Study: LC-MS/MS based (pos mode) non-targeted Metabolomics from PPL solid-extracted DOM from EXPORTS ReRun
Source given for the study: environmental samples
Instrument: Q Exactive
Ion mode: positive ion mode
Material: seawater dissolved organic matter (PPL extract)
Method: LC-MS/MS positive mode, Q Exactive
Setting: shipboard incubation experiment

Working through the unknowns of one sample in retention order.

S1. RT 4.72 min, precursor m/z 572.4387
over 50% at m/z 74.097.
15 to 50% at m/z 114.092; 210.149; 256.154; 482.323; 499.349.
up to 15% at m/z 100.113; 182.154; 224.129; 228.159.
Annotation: Tentative composition C29H58N5O6+. This ion alone may not settle the call.
Fragment ions: m/z 74.097 C4H12N+; m/z 100.113 C6H14N+; m/z 114.092 C6H12NO+; m/z 182.154 C11H20NO+; m/z 210.149 C12H20NO2+; m/z 224.129 C12H18NO3+; m/z 228.159 C12H22NO3+; m/z 256.154 C13H22NO4+; m/z 499.349 C25H47N4O6+ (loss of C4H11N)

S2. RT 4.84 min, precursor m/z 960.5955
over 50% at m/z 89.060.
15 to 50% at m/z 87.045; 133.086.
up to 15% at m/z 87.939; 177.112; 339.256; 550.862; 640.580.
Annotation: Likely OCCOCCOCCOCCOCCOCCOCCOCCOCCOCCOCCOCCOCCOCCOCCOCCOCCOCCOCCOCCOCCO (C42H86O22, [M+NH4]+).
Candidates for C42H86O22 [M+NH4]+, with the chance of each: 76% OCCOCCOCCOCCOCCOCCOCCOCCOCCOCCOCCOCCOCCOCCOCCOCCOCCOCCOCCOCCOCCO; 24% not listed
Fragment ions: m/z 87.045 C4H7O2+; m/z 89.060 C4H9O2+; m/z 133.086 C6H13O3+; m/z 177.112 C8H17O4+

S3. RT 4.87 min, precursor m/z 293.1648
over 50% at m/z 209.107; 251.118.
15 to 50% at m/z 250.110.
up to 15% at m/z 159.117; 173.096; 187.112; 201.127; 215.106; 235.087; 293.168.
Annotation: Tentative composition C19H21N2O+.
Fragment ions: m/z 159.117 C12H15+; m/z 173.096 C12H13O+; m/z 187.112 C13H15O+; m/z 201.127 C14H17O+ (loss of C5H4N2); m/z 209.107 C14H13N2+ (loss of C5H8O); m/z 235.087 C15H11N2O+ (loss of C4H10); m/z 250.110 C16H14N2O+•; m/z 251.118 C16H15N2O+ (loss of C3H6); m/z 293.168 precursor

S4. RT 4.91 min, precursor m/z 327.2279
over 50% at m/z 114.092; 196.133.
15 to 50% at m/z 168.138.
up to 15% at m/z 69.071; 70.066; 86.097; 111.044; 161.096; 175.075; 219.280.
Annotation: Likely formula C17H30N2O4 ([M+H]+, ion C17H31N2O4+).
Fragment ions: m/z 69.071 C5H9+; m/z 70.066 C4H8N+; m/z 86.097 C5H12N+; m/z 111.044 C6H7O2+; m/z 114.092 C6H12NO+; m/z 161.096 C11H13O+; m/z 168.138 C10H18NO+; m/z 196.133 C11H18NO2+

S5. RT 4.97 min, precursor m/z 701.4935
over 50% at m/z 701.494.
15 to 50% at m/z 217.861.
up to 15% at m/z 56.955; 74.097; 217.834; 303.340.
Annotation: Composition C36H66N6NaO6+; not identified further. This ion alone may not settle the call.

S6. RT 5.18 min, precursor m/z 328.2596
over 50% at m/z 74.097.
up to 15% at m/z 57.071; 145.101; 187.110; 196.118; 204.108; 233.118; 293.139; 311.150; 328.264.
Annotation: Candidate ion formulas, none certain: C17H34N3O3+ (score 0.37, explains 45%). Low-mass fragments fit 74.097 C4H12N+, 57.071 C4H9+.

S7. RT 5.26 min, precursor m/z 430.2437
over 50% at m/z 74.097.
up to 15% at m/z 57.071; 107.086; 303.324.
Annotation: Candidate ion formulas, none certain: C21H36NO8+ (score 0.62, explains 58%). Low-mass fragments fit 74.097 C4H12N+.

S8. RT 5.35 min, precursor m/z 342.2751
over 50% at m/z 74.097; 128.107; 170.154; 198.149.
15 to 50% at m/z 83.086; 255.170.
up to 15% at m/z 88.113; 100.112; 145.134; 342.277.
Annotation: Likely formula C18H35N3O3 ([M+H]+, ion C18H36N3O3+).
Fragment ions: m/z 74.097 C4H12N+; m/z 83.086 C6H11+; m/z 88.113 C5H14N+; m/z 100.112 C6H14N+; m/z 128.107 C7H14NO+; m/z 145.134 C7H17N2O+; m/z 170.154 C10H20NO+; m/z 198.149 C11H20NO2+; m/z 255.170 C13H23N2O3+ (loss of C5H13N); m/z 342.277 precursor

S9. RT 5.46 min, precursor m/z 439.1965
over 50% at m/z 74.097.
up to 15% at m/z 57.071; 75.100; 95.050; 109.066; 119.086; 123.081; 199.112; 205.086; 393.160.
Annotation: Tentative composition C22H31O9+. This ion alone may not settle the call. Much of the strong signal is not assigned to this ion.

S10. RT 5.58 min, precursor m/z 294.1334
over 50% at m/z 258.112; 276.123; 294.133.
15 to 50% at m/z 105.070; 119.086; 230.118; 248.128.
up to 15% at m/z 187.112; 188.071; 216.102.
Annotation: Likely formula C15H19NO5 ([M+H]+, ion C15H20NO5+).
Fragment ions: m/z 105.070 C8H9+; m/z 119.086 C9H11+; m/z 187.112 C13H15O+; m/z 188.071 C11H10NO2+; m/z 216.102 C13H14NO2+ (loss of C2H6O3); m/z 230.118 C14H16NO2+ (loss of CH2O2 + H2O); m/z 248.128 C14H18NO3+ (loss of CH2O2); m/z 258.112 C15H16NO3+ (loss of 2 H2O); m/z 276.123 C15H18NO4+ (loss of H2O); m/z 294.133 precursor

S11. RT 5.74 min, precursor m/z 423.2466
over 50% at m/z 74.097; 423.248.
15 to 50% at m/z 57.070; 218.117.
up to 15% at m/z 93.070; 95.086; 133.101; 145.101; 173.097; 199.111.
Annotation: Tentatively COC(=O)CCCCCNC(=O)CCCCC(=O)NCCCCCC(=O)OC or a related isomer (C20H36N2O6, [M+Na]+). Class: Fatty Acyls. This ion alone may not settle the call.
Fragment ions: m/z 57.070 C4H9+; m/z 74.097 C4H12N+; m/z 93.070 C7H9+; m/z 95.086 C7H11+; m/z 133.101 C10H13+; m/z 145.101 C11H13+; m/z 173.097 C12H13O+; m/z 199.111 C12H16NaO+; m/z 423.248 precursor

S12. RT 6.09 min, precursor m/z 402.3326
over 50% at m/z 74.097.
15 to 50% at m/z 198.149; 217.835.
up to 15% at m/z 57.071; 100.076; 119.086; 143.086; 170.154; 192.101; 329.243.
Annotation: Candidate ion formulas, none certain: C21H44N3O4+ (score 0.13, explains 60%). Low-mass fragments fit 170.154 C10H20NO+, 100.076 C5H10NO+, 74.097 C4H12N+.

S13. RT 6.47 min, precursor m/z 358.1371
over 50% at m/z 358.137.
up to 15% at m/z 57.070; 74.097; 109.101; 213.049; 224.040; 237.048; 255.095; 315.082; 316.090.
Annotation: Likely formula C22H19N3S ([M+H]+, ion C22H20N3S+).

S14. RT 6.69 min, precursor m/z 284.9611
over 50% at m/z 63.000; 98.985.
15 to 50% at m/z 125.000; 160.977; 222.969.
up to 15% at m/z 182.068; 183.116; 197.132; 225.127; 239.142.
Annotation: [M+H]+ of C6H12Cl3O4P; best candidate, uncertain: Tris(2-chloroethyl) phosphate, O=P(OCCCl)(OCCCl)OCCCl.
Candidates for C6H12Cl3O4P [M+H]+, with the chance of each: 69% Tris(2-chloroethyl) phosphate, O=P(OCCCl)(OCCCl)OCCCl; 31% not listed

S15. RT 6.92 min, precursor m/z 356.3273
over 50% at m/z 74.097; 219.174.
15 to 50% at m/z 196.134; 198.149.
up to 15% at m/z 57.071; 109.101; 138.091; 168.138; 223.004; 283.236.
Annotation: Candidate ion formulas, none certain: C20H42N3O2+ (score 0.18, explains 43%). Low-mass fragments fit 168.138 C10H18NO+, 138.091 C8H12NO+, 109.101 C8H13+, 74.097 C4H12N+.

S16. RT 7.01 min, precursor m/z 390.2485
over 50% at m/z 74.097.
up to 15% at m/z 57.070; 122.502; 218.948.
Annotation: Tentative composition C19H36NO7+.
Fragment ions: m/z 57.070 C4H9+; m/z 74.097 C4H12N+

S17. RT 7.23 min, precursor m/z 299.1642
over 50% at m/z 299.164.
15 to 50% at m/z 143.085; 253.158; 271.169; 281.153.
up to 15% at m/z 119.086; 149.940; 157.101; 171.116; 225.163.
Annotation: Composition C19H23O3+; not identified further.
Fragment ions: m/z 119.086 C9H11+; m/z 143.085 C11H11+; m/z 157.101 C12H13+; m/z 171.116 C13H15+; m/z 271.169 C18H23O2+ (loss of CO); m/z 299.164 precursor

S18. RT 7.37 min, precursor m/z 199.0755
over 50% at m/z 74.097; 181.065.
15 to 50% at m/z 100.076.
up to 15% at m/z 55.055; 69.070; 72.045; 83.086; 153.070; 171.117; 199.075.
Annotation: Likely formula C13H10O2 ([M+H]+, ion C13H11O2+).

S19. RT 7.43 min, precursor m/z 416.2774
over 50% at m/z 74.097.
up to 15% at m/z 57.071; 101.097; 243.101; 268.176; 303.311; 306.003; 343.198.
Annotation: Composition C18H43NO7P+; not identified further. This scan alone may not settle the call.
Fragment ions: m/z 57.071 C4H9+

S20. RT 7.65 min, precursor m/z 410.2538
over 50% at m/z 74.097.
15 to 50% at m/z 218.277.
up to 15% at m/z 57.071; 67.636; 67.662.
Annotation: Composition C22H36NO6+; not identified further.
Fragment ions: m/z 57.071 C4H9+; m/z 74.097 C4H12N+

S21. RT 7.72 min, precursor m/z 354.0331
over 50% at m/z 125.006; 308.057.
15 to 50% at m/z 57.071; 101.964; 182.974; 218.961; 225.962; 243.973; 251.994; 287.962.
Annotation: Likely inorganic or metal-containing ion.

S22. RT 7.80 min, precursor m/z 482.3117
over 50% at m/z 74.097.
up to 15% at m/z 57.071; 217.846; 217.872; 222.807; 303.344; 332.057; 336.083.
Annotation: Candidate ion formulas, none certain: C26H44NO7+ (score 0.27, explains 39%). Low-mass fragments fit 74.097 C4H12N+.

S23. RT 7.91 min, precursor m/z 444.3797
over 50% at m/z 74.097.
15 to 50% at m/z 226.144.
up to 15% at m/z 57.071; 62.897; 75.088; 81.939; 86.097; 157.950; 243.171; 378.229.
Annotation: Candidate ion formulas, none certain: C24H50N3O4+ (score 0.63, explains 57%). If right, neutral C24H49N3O4, [M+H]+. Assuming C24H50N3O4+: fragments: 243.171 C12H23N2O3+, 226.144 C12H20NO3+, 74.097 C4H12N+, 57.071 C4H9+.

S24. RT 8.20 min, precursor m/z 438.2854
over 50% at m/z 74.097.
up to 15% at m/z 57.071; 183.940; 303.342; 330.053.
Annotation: Tentative composition C24H40NO6+. This scan alone may not settle the call.
Fragment ions: m/z 57.071 C4H9+; m/z 74.097 C4H12N+

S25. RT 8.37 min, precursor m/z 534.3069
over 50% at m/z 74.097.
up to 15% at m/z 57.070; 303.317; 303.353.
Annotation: Candidate ion formulas, none certain: C29H44NO8+ (score 0.44, explains 72%). Low-mass fragments fit 74.097 C4H12N+, 57.070 C4H9+.

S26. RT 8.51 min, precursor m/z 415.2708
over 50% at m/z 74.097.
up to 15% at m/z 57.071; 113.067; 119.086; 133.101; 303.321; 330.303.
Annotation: Candidate ion formulas, none certain: C23H35N4O3+ (score 0.36, explains 60%). Low-mass fragments fit 133.101 C10H13+, 74.097 C4H12N+.

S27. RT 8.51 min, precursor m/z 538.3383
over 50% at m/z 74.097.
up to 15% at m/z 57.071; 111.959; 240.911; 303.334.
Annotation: Candidate ion formulas, none certain: C29H48NO8+ (score 0.16, explains 53%). Low-mass fragments fit 74.097 C4H12N+.

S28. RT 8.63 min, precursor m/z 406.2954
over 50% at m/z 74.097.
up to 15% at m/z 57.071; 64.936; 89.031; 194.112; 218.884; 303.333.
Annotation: Tentative composition C24H40NO4+.
Fragment ions: m/z 57.071 C4H9+; m/z 74.097 C4H12N+

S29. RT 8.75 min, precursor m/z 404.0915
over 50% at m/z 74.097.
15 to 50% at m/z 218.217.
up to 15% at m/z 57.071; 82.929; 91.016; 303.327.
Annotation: Candidate ion formulas, none certain: C18H18N3O6S+ (score 0.58, explains 64%). If right, neutral C18H17N3O6S, [M+H]+. Low-mass fragments fit 74.097 C4H12N+, 57.071 C4H9+.

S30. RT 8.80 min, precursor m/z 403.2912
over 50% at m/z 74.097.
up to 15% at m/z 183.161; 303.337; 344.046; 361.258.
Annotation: Candidate ion formulas, none certain: C19H39N4O5+ (score 0.20, explains 77%). Low-mass fragments fit 74.097 C4H12N+.

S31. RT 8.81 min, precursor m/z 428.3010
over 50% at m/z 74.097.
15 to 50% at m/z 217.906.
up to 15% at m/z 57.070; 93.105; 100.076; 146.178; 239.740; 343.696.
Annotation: Tentative composition C23H42NO6+. This scan alone may not settle the call.
Fragment ions: m/z 57.070 C4H9+; m/z 74.097 C4H12N+; m/z 100.076 C5H10NO+

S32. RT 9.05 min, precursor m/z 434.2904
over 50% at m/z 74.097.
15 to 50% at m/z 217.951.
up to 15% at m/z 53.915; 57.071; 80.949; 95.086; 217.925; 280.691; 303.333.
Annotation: Tentative composition C25H40NO5+. This ion alone may not settle the call.
Fragment ions: m/z 57.071 C4H9+; m/z 74.097 C4H12N+; m/z 95.086 C7H11+

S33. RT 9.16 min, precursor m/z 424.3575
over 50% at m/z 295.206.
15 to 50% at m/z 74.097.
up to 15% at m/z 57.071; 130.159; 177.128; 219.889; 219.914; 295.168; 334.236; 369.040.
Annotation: Likely formula C29H45NO ([M+H]+, ion C29H46NO+).
Candidates for C29H45NO [M+H]+, with the chance of each: 8% CC(C)(C)c1cc(C(c2ccccc2)N(C(C)(C)C)C(C)(C)C)c(O)c(C(C)(C)C)c1 (in silico); 6% 2,6-ditert-butyl-4-[(dibutylamino)-phenylmethyl]phenol, CCCCN(CCCC)C(c1ccccc1)c1cc(C(C)(C)C)c(O)c(C(C)(C)C)c1; 86% not listed
Fragment ions: m/z 57.071 C4H9+; m/z 74.097 C4H12N+; m/z 130.159 C8H20N+; m/z 177.128 C12H17O+; m/z 295.206 C21H27O+

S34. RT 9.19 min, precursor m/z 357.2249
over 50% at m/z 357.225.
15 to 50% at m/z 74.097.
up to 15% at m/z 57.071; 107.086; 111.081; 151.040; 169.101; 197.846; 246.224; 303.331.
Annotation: Low-mass fragments fit 169.101 C13H13+, 111.081 C7H11O+, 107.086 C8H11+, 74.097 C4H12N+.
